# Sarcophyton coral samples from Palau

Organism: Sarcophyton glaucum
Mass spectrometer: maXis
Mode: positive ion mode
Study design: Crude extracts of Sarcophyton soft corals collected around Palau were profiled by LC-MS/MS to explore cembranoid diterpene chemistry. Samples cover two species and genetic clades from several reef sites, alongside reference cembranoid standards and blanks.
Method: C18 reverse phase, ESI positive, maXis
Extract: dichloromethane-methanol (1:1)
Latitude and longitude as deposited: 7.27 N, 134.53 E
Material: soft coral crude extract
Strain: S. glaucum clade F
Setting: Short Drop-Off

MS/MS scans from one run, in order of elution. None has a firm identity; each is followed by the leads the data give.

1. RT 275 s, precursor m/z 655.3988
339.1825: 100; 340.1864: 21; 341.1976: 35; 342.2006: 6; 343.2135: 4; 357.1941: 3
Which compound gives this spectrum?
Tentative composition C40H56NaO6+.

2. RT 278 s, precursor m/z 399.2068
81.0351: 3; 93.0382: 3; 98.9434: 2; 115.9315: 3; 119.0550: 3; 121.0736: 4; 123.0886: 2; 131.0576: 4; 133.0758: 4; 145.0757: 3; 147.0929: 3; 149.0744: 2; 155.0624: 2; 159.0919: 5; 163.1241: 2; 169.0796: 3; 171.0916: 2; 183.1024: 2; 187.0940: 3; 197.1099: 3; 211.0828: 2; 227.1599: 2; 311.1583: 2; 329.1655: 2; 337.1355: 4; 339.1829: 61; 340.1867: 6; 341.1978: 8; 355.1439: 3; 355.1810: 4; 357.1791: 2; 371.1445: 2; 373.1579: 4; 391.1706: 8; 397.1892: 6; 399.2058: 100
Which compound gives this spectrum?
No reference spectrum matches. Formula: undetermined. Low-mass fragments fit 159.0919 C10H11N2+, 133.0758 C8H9N2+.

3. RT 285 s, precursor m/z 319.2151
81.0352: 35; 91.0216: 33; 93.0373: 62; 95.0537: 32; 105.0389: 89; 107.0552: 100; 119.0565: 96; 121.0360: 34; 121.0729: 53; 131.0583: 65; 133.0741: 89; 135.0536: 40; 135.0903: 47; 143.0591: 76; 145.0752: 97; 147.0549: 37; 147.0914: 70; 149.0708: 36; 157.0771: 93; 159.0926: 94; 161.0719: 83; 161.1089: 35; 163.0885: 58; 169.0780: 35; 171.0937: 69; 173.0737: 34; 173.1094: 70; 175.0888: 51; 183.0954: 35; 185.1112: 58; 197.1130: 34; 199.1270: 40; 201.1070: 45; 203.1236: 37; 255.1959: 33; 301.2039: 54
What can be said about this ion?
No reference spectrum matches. Formula: undetermined. Neutral losses: H2O to 301.2039. Low-mass fragments fit 147.0914 C9H11N2+.

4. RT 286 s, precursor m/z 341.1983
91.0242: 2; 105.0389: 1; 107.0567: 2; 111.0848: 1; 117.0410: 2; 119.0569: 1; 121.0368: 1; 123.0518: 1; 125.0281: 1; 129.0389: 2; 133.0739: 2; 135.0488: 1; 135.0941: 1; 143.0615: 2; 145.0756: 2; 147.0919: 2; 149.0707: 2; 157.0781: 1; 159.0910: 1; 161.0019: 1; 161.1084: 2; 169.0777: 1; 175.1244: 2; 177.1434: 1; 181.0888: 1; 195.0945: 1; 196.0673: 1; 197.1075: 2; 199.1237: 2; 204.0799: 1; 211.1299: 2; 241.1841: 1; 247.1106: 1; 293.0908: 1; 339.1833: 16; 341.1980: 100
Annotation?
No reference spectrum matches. Formula: undetermined. Low-mass fragments fit 147.0919 C9H11N2+, 145.0756 C9H9N2+.

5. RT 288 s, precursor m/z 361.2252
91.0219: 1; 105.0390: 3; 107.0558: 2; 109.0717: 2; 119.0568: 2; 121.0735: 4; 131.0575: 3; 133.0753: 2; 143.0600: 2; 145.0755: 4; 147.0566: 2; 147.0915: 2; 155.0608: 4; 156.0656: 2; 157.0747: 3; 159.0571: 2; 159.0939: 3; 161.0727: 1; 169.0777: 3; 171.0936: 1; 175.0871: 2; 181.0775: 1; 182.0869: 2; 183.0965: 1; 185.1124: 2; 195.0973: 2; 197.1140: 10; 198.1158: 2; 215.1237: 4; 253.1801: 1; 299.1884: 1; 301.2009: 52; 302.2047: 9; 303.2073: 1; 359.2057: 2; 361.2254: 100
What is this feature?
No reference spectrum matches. Formula: undetermined. Low-mass fragments fit 155.0608 C10H7N2+, 145.0755 C9H9N2+.

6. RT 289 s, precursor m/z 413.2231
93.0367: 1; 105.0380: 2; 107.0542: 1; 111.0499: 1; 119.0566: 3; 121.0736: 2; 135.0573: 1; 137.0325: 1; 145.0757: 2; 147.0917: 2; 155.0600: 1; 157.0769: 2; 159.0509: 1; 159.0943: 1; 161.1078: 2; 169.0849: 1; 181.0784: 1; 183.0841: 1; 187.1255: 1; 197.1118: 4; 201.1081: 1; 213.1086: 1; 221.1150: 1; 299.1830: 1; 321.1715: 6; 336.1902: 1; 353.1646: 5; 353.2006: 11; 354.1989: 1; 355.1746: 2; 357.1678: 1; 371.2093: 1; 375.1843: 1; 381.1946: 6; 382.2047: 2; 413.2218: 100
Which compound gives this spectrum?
Tentative composition C27H29N2O2+.
Peak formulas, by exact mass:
m/z 145.0757 C9H9N2+
m/z 147.0917 C9H11N2+
m/z 155.0600 C10H7N2+
m/z 157.0769 C10H9N2+
m/z 161.1078 C10H13N2+
m/z 321.1715 C21H23NO2+•
m/z 353.1646 C24H21N2O+ (loss of C3H8O)
m/z 353.2006 C25H25N2+ (loss of C2H4O2)
m/z 354.1989 C26H26O+•
m/z 382.2047 C26H26N2O+•
m/z 413.2218 precursor

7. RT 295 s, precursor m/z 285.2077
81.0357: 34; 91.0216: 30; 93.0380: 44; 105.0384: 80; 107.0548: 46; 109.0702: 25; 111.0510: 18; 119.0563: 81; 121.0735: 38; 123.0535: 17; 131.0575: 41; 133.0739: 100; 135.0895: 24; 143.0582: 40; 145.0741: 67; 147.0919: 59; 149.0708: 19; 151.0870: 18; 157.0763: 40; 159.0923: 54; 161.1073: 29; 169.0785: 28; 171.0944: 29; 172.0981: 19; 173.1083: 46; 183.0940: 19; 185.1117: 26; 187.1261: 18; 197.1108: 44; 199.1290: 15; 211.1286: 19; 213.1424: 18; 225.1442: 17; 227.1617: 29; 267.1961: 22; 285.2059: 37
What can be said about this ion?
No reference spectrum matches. Formula: undetermined. Neutral losses: H2O to 267.1961. Low-mass fragments fit 161.1073 C10H13N2+, 157.0763 C10H9N2+, 147.0919 C9H11N2+.

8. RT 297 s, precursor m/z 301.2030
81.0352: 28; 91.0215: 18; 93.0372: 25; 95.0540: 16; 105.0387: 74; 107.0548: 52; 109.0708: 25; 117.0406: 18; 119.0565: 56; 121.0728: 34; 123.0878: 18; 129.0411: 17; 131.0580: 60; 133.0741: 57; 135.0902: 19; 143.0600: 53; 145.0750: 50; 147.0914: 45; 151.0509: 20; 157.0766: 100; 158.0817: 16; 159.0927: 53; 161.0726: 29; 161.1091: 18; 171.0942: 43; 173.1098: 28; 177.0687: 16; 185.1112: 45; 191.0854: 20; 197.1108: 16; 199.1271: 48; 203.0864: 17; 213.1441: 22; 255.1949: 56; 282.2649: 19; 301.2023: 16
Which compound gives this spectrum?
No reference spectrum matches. Formula: undetermined. Low-mass fragments fit 157.0766 C10H9N2+, 147.0914 C9H11N2+, 143.0600 C9H7N2+.

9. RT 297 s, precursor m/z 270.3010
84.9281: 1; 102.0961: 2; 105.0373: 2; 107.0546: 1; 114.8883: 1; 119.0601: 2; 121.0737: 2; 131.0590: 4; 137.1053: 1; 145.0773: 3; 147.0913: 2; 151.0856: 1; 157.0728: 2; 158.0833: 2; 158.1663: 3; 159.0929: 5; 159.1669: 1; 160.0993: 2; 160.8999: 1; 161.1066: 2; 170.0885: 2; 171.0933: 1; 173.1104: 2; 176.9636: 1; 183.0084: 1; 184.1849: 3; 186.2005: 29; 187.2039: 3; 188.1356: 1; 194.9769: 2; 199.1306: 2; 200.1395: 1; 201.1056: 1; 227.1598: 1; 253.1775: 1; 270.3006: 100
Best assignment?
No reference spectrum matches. Formula: undetermined.

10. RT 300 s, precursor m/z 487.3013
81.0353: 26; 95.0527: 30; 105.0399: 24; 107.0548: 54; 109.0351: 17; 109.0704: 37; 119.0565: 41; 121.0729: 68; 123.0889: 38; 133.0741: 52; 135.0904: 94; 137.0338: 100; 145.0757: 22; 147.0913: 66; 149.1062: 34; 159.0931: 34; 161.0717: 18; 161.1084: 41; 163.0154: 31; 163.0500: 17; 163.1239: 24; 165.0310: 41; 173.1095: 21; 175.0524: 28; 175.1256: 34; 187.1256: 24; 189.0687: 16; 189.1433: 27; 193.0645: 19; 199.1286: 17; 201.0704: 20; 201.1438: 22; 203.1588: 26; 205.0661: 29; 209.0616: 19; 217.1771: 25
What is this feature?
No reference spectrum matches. Formula: undetermined. Low-mass fragments fit 147.0913 C9H11N2+, 145.0757 C9H9N2+.

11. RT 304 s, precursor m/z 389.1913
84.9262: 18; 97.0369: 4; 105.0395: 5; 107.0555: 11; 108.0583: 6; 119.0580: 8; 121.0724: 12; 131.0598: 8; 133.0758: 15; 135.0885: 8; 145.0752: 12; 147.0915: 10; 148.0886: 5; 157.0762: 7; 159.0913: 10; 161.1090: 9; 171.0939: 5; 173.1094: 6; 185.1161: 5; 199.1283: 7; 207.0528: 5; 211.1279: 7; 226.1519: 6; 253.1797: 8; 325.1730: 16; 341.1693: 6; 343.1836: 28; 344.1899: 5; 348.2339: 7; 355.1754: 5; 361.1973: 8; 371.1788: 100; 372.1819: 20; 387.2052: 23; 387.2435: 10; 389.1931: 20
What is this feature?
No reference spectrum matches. Candidate ion formulas, none certain: C21H29N2O3S+ 0.10. Low-mass fragments fit 159.0913 C10H11N2+, 157.0762 C10H9N2+, 147.0915 C9H11N2+, 133.0758 C8H9N2+, 131.0598 C8H7N2+.

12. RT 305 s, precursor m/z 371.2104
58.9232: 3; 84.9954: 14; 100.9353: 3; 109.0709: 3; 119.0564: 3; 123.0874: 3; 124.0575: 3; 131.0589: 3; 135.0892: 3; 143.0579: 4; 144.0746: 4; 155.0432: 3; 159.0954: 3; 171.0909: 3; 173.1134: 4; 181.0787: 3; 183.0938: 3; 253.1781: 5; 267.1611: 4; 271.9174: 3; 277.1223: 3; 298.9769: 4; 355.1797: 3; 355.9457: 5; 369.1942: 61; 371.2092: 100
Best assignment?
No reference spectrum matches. Candidate ion formulas, none certain: C18H32N2O4P+ 0.10.

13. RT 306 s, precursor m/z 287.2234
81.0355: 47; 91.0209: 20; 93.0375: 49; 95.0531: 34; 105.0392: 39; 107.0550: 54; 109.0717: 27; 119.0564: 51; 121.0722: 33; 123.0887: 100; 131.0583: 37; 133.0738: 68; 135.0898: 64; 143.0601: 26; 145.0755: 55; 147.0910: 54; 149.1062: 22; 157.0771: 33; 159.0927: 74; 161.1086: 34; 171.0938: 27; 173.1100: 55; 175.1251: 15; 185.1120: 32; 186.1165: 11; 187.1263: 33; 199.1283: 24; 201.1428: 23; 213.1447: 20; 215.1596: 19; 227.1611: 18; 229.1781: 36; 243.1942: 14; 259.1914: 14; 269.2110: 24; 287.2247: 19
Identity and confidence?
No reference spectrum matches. Formula: undetermined. Neutral losses: C2H4 to 259.1914. Low-mass fragments fit 145.0755 C9H9N2+, 143.0601 C9H7N2+.

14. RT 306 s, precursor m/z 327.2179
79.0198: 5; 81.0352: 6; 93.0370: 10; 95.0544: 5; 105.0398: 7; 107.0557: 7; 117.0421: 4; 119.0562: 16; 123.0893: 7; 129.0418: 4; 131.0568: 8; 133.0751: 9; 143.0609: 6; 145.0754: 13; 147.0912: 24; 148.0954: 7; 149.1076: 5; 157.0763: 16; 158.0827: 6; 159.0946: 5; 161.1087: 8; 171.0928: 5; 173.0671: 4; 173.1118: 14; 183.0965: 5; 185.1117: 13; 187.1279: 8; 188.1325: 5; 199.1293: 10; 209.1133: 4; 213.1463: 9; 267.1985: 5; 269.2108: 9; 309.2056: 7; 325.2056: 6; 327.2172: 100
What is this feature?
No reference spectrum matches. Formula: undetermined. Neutral losses: H2O to 309.2056. Low-mass fragments fit 157.0763 C10H9N2+, 149.1076 C9H13N2+, 147.0912 C9H11N2+, 143.0609 C9H7N2+.

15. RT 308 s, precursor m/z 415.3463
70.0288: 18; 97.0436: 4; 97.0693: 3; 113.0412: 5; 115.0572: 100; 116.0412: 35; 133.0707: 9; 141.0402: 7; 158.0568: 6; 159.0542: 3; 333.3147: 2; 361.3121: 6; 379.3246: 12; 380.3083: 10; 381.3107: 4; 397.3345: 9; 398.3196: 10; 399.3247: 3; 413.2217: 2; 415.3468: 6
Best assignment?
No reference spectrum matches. Formula: undetermined. Neutral losses: H2O + NH3 to 380.3083, 2 H2O to 379.3246. Low-mass fragments fit 70.0288 C3H4NO+.

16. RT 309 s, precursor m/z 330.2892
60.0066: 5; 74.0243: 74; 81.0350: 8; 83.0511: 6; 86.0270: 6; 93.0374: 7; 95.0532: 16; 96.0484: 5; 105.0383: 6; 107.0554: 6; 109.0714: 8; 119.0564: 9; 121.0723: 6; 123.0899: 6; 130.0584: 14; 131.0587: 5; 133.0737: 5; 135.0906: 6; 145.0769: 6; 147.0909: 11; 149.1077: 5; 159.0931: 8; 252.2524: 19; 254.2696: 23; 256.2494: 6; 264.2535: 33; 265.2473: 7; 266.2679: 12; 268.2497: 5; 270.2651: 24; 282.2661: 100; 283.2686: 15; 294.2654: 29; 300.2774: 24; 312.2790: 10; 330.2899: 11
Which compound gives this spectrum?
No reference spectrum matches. Formula: undetermined. Neutral losses: H2O to 312.2790, CH2O to 300.2774. Low-mass fragments fit 149.1077 C9H13N2+.
